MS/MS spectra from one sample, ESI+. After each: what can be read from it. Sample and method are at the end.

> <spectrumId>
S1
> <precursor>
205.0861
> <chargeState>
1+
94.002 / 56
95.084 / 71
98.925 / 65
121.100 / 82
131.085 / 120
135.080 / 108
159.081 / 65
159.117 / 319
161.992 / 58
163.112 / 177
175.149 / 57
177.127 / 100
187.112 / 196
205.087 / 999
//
Best ion formula, uncertain: C12H13O3+. Retention time: 1151 s.

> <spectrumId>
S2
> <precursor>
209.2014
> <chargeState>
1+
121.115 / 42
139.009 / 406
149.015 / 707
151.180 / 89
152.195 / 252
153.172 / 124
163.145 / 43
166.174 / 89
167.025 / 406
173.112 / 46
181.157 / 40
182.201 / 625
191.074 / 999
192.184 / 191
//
Composition C13H25N2+; not identified further. This scan alone may not settle the call. Retention time: 1153 s.

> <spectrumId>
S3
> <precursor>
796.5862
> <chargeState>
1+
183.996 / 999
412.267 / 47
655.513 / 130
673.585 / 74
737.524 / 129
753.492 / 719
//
Best ion formula, uncertain: C45H83NO8P+. Retention time: 1175 s.

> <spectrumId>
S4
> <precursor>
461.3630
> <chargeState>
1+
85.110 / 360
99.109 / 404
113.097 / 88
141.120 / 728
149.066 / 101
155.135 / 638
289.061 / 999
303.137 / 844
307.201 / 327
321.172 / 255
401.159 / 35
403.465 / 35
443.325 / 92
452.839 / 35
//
Best ion formula, uncertain: C29H49O4+. This scan alone may not settle the call. Much of the strong signal is not assigned to this ion. Retention time: 1175 s.

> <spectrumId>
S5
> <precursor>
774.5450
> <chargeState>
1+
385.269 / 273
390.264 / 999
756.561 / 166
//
Best ion formula, uncertain: C45H77NO7P+. (p = 0.60). Retention time: 1183 s.
Annotated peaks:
  390.264: C23H36NO4+

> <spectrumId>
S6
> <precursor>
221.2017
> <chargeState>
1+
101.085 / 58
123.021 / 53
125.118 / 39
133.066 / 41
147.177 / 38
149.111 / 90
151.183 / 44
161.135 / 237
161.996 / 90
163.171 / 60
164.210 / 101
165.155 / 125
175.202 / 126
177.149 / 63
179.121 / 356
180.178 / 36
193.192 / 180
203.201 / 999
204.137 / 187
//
Best ion formula, uncertain: C14H25N2+. This scan alone may not settle the call. Retention time: 1185 s.

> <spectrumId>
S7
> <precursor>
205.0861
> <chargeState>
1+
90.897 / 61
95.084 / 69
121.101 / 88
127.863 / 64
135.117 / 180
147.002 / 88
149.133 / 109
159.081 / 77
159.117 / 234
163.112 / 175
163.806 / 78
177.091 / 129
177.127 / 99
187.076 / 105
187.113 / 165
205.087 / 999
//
Best ion formula, uncertain: C12H13O3+. This scan alone may not settle the call. Retention time: 1187 s.

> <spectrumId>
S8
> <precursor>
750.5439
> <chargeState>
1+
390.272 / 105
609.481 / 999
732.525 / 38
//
Best ion formula, uncertain: C43H77NO7P+. (p = 0.74). Retention time: 1198 s.

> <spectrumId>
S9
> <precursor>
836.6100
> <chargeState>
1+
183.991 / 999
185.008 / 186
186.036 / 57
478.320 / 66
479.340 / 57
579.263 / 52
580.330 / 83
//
Best ion formula, uncertain: C48H85NO8P+. The selected precursor is its M+2 isotope peak. Retention time: 1203 s.

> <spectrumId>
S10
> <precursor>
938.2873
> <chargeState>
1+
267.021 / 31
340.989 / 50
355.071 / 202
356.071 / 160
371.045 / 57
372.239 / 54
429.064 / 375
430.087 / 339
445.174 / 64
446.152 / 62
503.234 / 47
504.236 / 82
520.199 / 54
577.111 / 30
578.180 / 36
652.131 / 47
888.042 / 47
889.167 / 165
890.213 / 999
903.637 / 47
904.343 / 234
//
Likely siloxane background ion. This scan alone may not settle the call. (p = 0.93). Retention time: 1218 s.

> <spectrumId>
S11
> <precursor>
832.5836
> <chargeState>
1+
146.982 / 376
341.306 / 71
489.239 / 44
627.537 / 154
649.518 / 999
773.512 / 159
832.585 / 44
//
A weak lead: PC 38:4, C46H84NO8P, [M+Na]+. (p = 0.50). Retention time: 1229 s.
Annotated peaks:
  146.982: C2H5NaO4P+
  341.306: C21H41O3+
  489.239: C25H39NaO6P+
  627.537: C41H71O4+
  773.512: C43H75NaO8P+ loss of C3H9N
  832.585: C46H84NNaO8P+ (precursor)

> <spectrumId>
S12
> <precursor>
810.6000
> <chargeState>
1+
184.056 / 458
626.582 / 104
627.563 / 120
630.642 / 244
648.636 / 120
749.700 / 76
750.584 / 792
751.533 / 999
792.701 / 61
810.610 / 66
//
Best ion formula, uncertain: C46H85NO8P+. This scan alone may not settle the call. Retention time: 1245 s.

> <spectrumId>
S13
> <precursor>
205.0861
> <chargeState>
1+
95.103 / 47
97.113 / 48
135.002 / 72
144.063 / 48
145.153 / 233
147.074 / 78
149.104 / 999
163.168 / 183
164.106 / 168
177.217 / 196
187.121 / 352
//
Composition C12H13O3+; not identified further. This scan alone may not settle the call. Much of the strong signal is not assigned to this ion. Retention time: 1249 s.

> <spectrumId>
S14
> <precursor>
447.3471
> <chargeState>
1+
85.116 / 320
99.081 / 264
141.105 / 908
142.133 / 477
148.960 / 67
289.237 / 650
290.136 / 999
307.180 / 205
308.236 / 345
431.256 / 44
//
Best ion formula, uncertain: C28H47O4+. Much of the strong signal is not assigned to this ion. Retention time: 1251 s.

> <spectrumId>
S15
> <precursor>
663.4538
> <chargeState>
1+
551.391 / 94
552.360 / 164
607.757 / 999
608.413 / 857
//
Composition C42H64O4P+; not identified further. This scan alone may not settle the call. Much of the strong signal is not assigned to this ion. Retention time: 1255 s.

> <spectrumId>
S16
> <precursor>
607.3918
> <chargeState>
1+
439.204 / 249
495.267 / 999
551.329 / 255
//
Ion C38H56O4P+, likely [M+H]+ of C38H55O4P; structure open. Likely class: Organic phosphoric acids and derivatives. (p = 0.88). Retention time: 1258 s.
Ranked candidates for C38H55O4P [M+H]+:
  CC(C)(C)c1ccc(OP(=O)(Oc2ccc(C(C)(C)C)cc2C(C)(C)C)Oc2ccc(C(C)(C)C)cc2C(C)(C)C)cc1 (in silico), p=0.16
  (2-tert-butylphenyl) bis(2,4-ditert-butylphenyl) phosphate, CC(C)(C)c1ccc(OP(=O)(Oc2ccccc2C(C)(C)C)Oc2ccc(C(C)(C)C)cc2C(C)(C)C)c(C(C)(C)C)c1, p=0.04
  none of these, p=0.80
Annotated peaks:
  439.204: C26H32O4P+
  495.267: C30H40O4P+
  551.329: C34H48O4P+ loss of C4H8

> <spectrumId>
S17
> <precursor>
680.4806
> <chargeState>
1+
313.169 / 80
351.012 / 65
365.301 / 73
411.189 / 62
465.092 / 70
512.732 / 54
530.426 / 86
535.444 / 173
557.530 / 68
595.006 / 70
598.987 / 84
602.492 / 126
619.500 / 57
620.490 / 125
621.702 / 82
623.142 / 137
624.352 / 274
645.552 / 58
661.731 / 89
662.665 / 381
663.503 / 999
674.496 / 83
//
Best ion formula, uncertain: C42H67NO4P+. This ion alone may not settle the call. Retention time: 1260 s.

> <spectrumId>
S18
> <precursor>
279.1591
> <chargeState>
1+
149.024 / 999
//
Ion C16H23O4+, likely [M+H]+ of C16H22O4; structure open. Likely class: Benzene and substituted derivatives. (p = 0.80). Retention time: 1270 s.
Ranked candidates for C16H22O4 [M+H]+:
  Diisobutyl phthalate, CC(C)COC(=O)c1ccccc1C(=O)OCC(C)C, p=0.30
  Dibutyl phthalate, CCCCOC(=O)c1ccccc1C(=O)OCCCC, p=0.07
  Octyl hydrogen phthalate, CCCCCCCCOC(=O)c1ccccc1C(=O)O, p=0.06
  none of these, p=0.57
Annotated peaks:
  149.024: C8H5O3+

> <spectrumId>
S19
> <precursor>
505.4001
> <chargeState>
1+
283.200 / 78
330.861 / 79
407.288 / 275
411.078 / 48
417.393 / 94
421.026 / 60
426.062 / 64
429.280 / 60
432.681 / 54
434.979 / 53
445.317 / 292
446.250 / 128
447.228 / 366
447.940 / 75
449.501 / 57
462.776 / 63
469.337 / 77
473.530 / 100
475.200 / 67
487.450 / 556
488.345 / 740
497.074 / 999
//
Best ion formula, uncertain: C30H53N2O4+. This scan alone may not settle the call. Retention time: 1271 s.

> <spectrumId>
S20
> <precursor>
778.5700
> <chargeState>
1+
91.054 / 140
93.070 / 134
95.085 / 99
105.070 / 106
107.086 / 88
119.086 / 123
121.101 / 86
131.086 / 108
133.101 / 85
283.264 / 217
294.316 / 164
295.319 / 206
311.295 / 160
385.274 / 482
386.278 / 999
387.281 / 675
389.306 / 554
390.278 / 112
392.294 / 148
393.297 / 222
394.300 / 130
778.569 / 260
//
By mass alone: 133.101 C10H13+, 131.086 C10H11+, 121.101 C9H13+, 119.086 C9H11+, 107.086 C8H11+, 105.070 C8H9+, 95.085 C7H11+, 93.070 C7H9+, 91.054 C7H7+. Retention time: 1281 s.

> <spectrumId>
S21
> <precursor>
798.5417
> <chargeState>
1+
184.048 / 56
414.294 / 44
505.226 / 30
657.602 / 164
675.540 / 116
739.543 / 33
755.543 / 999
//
Composition C45H78NNaO7P+; not identified further. This scan alone may not settle the call. Much of the strong signal is not assigned to this ion. Retention time: 1285 s.

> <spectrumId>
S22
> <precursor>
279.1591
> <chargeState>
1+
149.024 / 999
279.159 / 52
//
Ion C16H23O4+, likely [M+H]+ of C16H22O4; structure open. Likely class: Benzene and substituted derivatives. (p = 0.79). Retention time: 1290 s.
Ranked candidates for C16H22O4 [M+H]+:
  Dibutyl phthalate, CCCCOC(=O)c1ccccc1C(=O)OCCCC, p=0.30
  Octyl hydrogen phthalate, CCCCCCCCOC(=O)c1ccccc1C(=O)O, p=0.07
  Diisobutyl phthalate, CC(C)COC(=O)c1ccccc1C(=O)OCC(C)C, p=0.06
  none of these, p=0.57
Annotated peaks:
  149.024: C8H5O3+
  279.159: C16H23O4+ (precursor)

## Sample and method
Sample origin: Homo sapiens
MS platform: LTQ Velos ETD
Clinical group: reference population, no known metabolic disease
Method: LC-MS/MS lipidomics, positive mode
Material: cerebrospinal fluid
Project: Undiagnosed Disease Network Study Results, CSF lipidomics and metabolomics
